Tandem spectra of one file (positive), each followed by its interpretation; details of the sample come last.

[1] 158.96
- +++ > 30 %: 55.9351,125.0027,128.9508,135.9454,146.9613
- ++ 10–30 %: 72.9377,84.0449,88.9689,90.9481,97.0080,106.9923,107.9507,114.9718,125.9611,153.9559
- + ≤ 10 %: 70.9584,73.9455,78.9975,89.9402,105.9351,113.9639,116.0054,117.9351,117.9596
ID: Likely inorganic or metal-containing ion. Confidence 0.80. Eluted at 1.3 min.

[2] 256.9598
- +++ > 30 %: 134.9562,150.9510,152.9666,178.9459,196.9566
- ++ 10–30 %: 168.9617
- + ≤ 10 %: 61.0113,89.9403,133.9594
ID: Likely inorganic or metal-containing ion. Confidence 0.80. Eluted at 1.3 min.

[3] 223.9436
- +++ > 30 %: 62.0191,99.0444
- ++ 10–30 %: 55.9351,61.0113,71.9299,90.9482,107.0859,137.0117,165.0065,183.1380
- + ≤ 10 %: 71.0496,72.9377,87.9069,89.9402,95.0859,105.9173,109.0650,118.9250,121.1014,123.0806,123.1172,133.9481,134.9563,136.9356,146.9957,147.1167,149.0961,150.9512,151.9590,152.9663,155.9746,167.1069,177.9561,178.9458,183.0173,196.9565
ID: Likely inorganic or metal-containing ion. This scan alone may not settle the call. Confidence 0.78. Eluted at 1.3 min.

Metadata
Species: Euphorbiaceae
Mass spectrometer: Q-Exactive Plus
Preparation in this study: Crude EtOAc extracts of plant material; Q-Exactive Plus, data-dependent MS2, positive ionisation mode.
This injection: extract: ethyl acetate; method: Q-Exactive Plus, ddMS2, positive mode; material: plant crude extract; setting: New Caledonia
Study: New Caledonian Euphorbiaceae part1
Keywords: euphorbiaceae, new-caledonia
Accession: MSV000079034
